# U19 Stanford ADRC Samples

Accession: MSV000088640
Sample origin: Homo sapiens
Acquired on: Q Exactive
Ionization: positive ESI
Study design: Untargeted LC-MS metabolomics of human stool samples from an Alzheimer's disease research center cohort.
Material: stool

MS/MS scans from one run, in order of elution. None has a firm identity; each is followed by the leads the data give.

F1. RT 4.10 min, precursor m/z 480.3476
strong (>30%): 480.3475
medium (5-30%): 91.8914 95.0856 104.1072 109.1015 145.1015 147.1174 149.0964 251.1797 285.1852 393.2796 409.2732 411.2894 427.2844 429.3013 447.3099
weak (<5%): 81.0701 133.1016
Best ion formula, uncertain: C31H46NO3+.
Peak assignments: 81.0701: C6H9+; 95.0856: C7H11+; 104.1072: C5H14NO+; 109.1015: C8H13+; 133.1016: C10H13+; 145.1015: C11H13+; 147.1174: C11H15+; 149.0964: C10H13O+; 251.1797: C19H23+; 285.1852: C19H25O2+; 393.2796: C27H37O2+ loss of C4H9NO; 409.2732: C27H37O3+ loss of C4H9N; 411.2894: C27H39O3+ loss of C4H7N; 480.3475: C31H46NO3+ (precursor)

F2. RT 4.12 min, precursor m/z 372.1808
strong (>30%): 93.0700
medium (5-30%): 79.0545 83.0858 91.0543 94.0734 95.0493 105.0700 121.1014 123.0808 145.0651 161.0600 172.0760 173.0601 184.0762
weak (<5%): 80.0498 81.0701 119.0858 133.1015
Best ion formula, uncertain: C21H26NO5+.
Peak assignments: 79.0545: C6H7+; 80.0498: C5H6N+; 81.0701: C6H9+; 83.0858: C6H11+; 91.0543: C7H7+; 93.0700: C7H9+; 95.0493: C6H7O+; 105.0700: C8H9+; 119.0858: C9H11+; 121.1014: C9H13+; 123.0808: C8H11O+; 145.0651: C10H9O+; 161.0600: C10H9O2+; 172.0760: C11H10NO+; 173.0601: C11H9O2+; 184.0762: C12H10NO+

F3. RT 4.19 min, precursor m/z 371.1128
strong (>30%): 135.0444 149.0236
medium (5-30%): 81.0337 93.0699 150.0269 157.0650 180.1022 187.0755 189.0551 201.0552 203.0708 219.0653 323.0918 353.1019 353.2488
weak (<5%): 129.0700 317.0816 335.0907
[M+H]+ of C20H18O7; a weak lead is OC1OCC2C(c3ccc4c(c3)OCO4)OC(c3ccc4c(c3)OCO4)C12 or something close to it. Likely class: Furanoid lignans.
Peak assignments: 81.0337: C5H5O+; 93.0699: C7H9+; 129.0700: C10H9+; 135.0444: C8H7O2+; 149.0236: C8H5O3+; 157.0650: C11H9O+; 187.0755: C12H11O2+; 189.0551: C11H9O3+; 201.0552: C12H9O3+; 203.0708: C12H11O3+; 219.0653: C12H11O4+; 317.0816: C20H13O4+ loss of 3 H2O; 323.0918: C19H15O5+ loss of CH4O2; 353.1019: C20H17O6+ loss of H2O
Candidates for C20H18O7 [M+H]+, with the chance of each: Sesaminone, O=C(c1ccc2c(c1)OCO2)C1COC(c2ccc3c(c2)OCO3)C1CO: 0.15; 4-Hydroxysesamin, OC1OC(c2ccc3c(c2)OCO3)C2COC(c3ccc4c(c3)OCO4)C12: 0.09; paulownin, OC12COC(c3ccc4c(c3)OCO4)C1COC2c1ccc2c(c1)OCO2: 0.07; OC1OCC2C(c3ccc4c(c3)OCO4)OC(c3ccc4c(c3)OCO4)C12: 0.03; OC1(c2ccc3c(c2)OCO3)OCC2C(c3ccc4c(c3)OCO4)OCC21 (in silico): 0.03; none of these: 0.63

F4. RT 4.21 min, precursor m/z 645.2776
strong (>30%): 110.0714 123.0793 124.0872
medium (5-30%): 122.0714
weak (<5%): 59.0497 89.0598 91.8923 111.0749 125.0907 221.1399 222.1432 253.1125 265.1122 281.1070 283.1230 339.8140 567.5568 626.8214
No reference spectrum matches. No confident formula. Small ions: 124.0872 C6H10N3+, 122.0714 C6H8N3+, 110.0714 C5H8N3+.

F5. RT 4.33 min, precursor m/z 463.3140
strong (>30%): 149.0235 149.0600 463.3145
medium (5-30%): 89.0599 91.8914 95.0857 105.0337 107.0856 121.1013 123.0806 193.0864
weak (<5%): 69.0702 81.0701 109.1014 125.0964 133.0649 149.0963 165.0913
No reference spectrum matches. No confident formula. Small ions: 123.0806 C8H11O+, 121.1013 C9H13+, 107.0856 C8H11+, 95.0857 C7H11+, 89.0599 C4H9O2+.

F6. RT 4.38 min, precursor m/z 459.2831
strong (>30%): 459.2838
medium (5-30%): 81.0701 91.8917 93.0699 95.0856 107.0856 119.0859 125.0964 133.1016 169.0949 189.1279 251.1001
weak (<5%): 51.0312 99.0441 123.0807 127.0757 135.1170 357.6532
Best ion formula, uncertain: C24H40N2NaO5+. Another ion of the same compound would help confirm this.
Peak assignments: 81.0701: C6H9+; 93.0699: C7H9+; 95.0856: C7H11+; 99.0441: C5H7O2+; 107.0856: C8H11+; 119.0859: C9H11+; 123.0807: C8H11O+; 125.0964: C8H13O+; 127.0757: C7H11O2+; 133.1016: C10H13+; 135.1170: C10H15+; 169.0949: C6H14N2NaO2+; 189.1279: C13H17O+; 251.1001: C10H16N2NaO4+; 459.2838: C24H40N2NaO5+ (precursor)

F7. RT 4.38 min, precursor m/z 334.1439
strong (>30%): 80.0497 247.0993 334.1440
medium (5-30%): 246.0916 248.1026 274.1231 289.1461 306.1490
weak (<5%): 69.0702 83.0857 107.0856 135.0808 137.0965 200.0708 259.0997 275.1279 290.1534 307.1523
Best ion formula, uncertain: C21H20NO3+.
Peak assignments: 80.0497: C5H6N+; 135.0808: C9H11O+; 200.0708: C12H10NO2+; 246.0916: C17H12NO+ loss of C4H8O2; 247.0993: C17H13NO+•; 274.1231: C19H16NO+ loss of C2H4O2; 306.1490: C20H20NO2+ loss of CO; 334.1440: C21H20NO3+ (precursor)

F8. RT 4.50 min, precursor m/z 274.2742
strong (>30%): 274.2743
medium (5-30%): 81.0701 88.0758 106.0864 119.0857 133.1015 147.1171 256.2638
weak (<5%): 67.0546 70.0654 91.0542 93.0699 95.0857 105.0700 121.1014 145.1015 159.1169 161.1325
Best ion formula, uncertain: C16H36NO2+.

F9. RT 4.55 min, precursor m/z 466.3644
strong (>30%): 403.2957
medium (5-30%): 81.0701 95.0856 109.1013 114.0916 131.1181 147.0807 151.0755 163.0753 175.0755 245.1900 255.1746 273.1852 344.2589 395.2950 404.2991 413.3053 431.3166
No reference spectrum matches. Tentative formulas, best first: C26H48N3O4+ (score 0.37, explains 80%). Small ions: 131.1181 C6H15N2O+, 114.0916 C6H12NO+, 109.1013 C8H13+, 95.0856 C7H11+, 81.0701 C6H9+.

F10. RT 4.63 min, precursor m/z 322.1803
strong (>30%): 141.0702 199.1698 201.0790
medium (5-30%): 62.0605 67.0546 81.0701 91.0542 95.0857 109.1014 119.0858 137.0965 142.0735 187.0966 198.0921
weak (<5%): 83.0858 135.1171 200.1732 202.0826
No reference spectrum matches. No confident formula. Small ions: 141.0702 C11H9+, 137.0965 C9H13O+, 119.0858 C9H11+, 109.1014 C8H13+, 95.0857 C7H11+, 91.0542 C7H7+, 81.0701 C6H9+, 67.0546 C5H7+, 62.0605 C2H8NO+.

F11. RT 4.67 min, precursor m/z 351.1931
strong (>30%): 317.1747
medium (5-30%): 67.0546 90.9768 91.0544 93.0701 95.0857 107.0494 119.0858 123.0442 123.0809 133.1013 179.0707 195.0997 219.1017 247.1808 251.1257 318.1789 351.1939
Best ion formula, uncertain: C18H32KO4+. Another ion of the same compound would help confirm this.

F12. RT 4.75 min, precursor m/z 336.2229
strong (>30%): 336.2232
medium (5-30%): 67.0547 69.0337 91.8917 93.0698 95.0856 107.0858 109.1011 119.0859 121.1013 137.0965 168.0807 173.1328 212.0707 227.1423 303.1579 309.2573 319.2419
Best ion formula, uncertain: C18H32NaO4+. The selected precursor is its M+1 isotope peak.

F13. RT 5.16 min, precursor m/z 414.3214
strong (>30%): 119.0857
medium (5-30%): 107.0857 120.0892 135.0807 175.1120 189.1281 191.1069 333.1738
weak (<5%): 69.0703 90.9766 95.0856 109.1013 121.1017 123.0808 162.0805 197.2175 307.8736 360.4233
Best ion formula, uncertain: C23H44NO5+.
Peak assignments: 69.0703: C5H9+; 95.0856: C7H11+; 107.0857: C8H11+; 119.0857: C9H11+; 121.1017: C9H13+; 123.0808: C8H11O+; 135.0807: C9H11O+; 175.1120: C12H15O+; 189.1281: C13H17O+; 191.1069: C12H15O2+

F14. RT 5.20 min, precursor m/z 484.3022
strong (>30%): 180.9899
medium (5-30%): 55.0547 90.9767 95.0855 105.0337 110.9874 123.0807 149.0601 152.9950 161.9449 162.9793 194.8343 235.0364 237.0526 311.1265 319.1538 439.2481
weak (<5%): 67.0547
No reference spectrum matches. No confident formula. Small ions: 123.0807 C8H11O+, 95.0855 C7H11+, 55.0547 C4H7+.

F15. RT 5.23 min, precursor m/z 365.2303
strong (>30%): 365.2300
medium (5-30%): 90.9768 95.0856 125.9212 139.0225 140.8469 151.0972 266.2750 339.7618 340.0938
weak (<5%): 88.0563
Best ion formula, uncertain: C19H34NaO5+. Another ion of the same compound would help confirm this.

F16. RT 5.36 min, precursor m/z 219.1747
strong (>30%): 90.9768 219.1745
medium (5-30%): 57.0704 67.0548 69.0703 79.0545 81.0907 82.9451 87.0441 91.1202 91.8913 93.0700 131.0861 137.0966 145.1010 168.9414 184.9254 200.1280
Best ion formula, uncertain: C15H23O+. Another ion of the same compound would help confirm this. Some main peaks are unassigned, so the spectrum may be mixed.

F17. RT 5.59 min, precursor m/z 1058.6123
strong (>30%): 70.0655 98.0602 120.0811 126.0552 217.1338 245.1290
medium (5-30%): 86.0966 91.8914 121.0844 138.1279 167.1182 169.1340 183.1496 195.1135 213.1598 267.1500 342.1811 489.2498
Likely formula C56H83N9O9S ([M+H]+, ion C56H84N9O9S+). Likely class: Carboxylic acids and derivatives.
Peak assignments: 70.0655: C4H8N+; 86.0966: C5H12N+; 98.0602: C5H8NO+; 120.0811: C8H10N+; 126.0552: C6H8NO2+; 138.1279: C9H16N+; 167.1182: C9H15N2O+; 169.1340: C9H17N2O+; 183.1496: C10H19N2O+; 213.1598: C11H21N2O2+; 217.1338: C13H17N2O+
Candidates for C56H83N9O9S [M+H]+, with the chance of each: Cyclolinopeptide B, CCC(C)C1NC(=O)C(C(C)C)NC(=O)C(Cc2ccccc2)NC(=O)C(Cc2ccccc2)NC(=O)C2CCCN2C(=O)C2CCCN2C(=O)C(C(C)CC)NC(=O)C(CC(C)C)NC(=O)C(CCSC)NC1=O: 0.28; CCC(C)C1NC(=O)C(CCSC)NC(=O)C(C(C)CC)NC(=O)C(C(C)C)NC(=O)C(Cc2ccccc2)NC(=O)C(Cc2ccccc2)NC(=O)C2CCCN2C(=O)C2CCCN2C(=O)C(C(C)CC)NC1=O: 0.04; none of these: 0.68

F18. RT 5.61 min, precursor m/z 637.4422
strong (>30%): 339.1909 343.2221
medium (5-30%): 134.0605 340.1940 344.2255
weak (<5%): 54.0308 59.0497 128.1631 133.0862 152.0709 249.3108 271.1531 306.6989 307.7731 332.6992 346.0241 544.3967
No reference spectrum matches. Tentative formulas, best first: C35H61N2O8+ (score 0.49, explains 69%).

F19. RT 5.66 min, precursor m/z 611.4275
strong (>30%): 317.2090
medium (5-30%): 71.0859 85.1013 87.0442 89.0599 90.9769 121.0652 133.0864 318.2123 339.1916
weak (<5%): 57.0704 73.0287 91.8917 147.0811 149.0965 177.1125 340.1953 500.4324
Tentatively the lipid FA 18:3;O (C18H30O3, [2M+Na]+). Another ion of the same compound would help confirm this.
Peak assignments: 57.0704: C4H9+; 71.0859: C5H11+; 73.0287: C3H5O2+; 85.1013: C6H13+; 87.0442: C4H7O2+; 121.0652: C8H9O+; 147.0811: C10H11O+; 149.0965: C10H13O+; 317.2090: C18H30NaO3+

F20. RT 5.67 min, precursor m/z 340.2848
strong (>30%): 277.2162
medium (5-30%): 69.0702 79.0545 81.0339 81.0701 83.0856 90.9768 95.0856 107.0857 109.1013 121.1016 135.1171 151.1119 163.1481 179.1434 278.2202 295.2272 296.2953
Likely formula C20H34O3 ([M+NH4]+, ion C20H38NO3+).
Peak assignments: 69.0702: C5H9+; 79.0545: C6H7+; 81.0339: C5H5O+; 81.0701: C6H9+; 83.0856: C6H11+; 95.0856: C7H11+; 107.0857: C8H11+; 109.1013: C8H13+; 121.1016: C9H13+; 135.1171: C10H15+; 151.1119: C10H15O+; 163.1481: C12H19+; 179.1434: C12H19O+; 277.2162: C18H29O2+ loss of C2H9NO; 295.2272: C18H31O3+ loss of C2H7N; 296.2953: C19H38NO+ loss of CO2
Candidates for C20H34O3 [M+NH4]+, with the chance of each: ethyl 9-(5-pentylfuran-2-yl)nonanoate, CCCCCc1ccc(CCCCCCCCC(=O)OCC)o1: 0.07; none of these: 0.93

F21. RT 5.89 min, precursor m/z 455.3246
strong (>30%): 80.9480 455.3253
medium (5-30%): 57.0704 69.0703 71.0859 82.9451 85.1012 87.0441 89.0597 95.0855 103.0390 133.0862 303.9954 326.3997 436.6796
Likely formula C26H44N2O3 ([M+Na]+, ion C26H44N2NaO3+). Likely class: Carboxylic acids and derivatives. Another ion of the same compound would help confirm this.
Peak assignments: 57.0704: C4H9+; 69.0703: C5H9+; 71.0859: C5H11+; 85.1012: C6H13+; 87.0441: C4H7O2+; 95.0855: C7H11+; 103.0390: C4H7O3+; 455.3253: C26H44N2NaO3+ (precursor)

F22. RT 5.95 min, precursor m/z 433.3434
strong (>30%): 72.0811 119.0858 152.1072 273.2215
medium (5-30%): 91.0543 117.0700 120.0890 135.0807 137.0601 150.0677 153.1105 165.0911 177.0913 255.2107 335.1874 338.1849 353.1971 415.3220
Likely formula C26H44N2O3 ([M+H]+, ion C26H45N2O3+). A better scan would help confirm this.
Peak assignments: 72.0811: C4H10N+; 91.0543: C7H7+; 117.0700: C9H9+; 119.0858: C9H11+; 135.0807: C9H11O+; 137.0601: C8H9O2+; 150.0677: C9H10O2+•; 152.1072: C9H14NO+; 165.0911: C10H13O2+; 177.0913: C11H13O2+; 255.2107: C19H27+; 273.2215: C19H29O+
Candidates for C26H44N2O3 [M+H]+, with the chance of each: CCCCCCCCCCCC(=O)NC(C(=O)NC(CO)Cc1ccccc1)C(C)C (in silico): 0.18; none of these: 0.82

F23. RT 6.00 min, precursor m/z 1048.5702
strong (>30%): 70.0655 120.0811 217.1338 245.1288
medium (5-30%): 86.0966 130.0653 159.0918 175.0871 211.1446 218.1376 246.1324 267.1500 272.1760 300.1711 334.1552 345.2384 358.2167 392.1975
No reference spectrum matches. No confident formula. Small ions: 159.0918 C10H11N2+, 130.0653 C9H8N+, 120.0811 C8H10N+, 86.0966 C5H12N+, 70.0655 C4H8N+.

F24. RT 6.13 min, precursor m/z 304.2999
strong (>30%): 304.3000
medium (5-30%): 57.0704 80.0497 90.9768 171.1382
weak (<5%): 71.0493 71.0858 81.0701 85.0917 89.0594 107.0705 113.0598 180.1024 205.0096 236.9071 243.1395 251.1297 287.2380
[M]+ of C21H38N; probably Cetylpyridinium, CCCCCCCCCCCCCCCC[n+]1ccccc1 or a near isomer. A better scan would help confirm this.
Peak assignments: 57.0704: C4H9+; 71.0858: C5H11+; 80.0497: C5H6N+; 81.0701: C6H9+; 304.3000: C21H38N+ (precursor)
Candidates for C21H38N [M]+, with the chance of each: Cetylpyridinium, CCCCCCCCCCCCCCCC[n+]1ccccc1: 0.82; none of these: 0.18

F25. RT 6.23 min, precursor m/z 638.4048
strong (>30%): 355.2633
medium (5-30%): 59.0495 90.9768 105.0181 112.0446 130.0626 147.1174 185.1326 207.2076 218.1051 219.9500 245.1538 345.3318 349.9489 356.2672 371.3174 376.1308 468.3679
Best ion formula, uncertain: C38H56NO7+.
Peak assignments: 59.0495: C3H7O+; 105.0181: C3H5O4+; 147.1174: C11H15+; 185.1326: C14H17+; 245.1538: C16H21O2+; 355.2633: C24H35O2+; 371.3174: C22H43O4+; 468.3679: C27H50NO5+
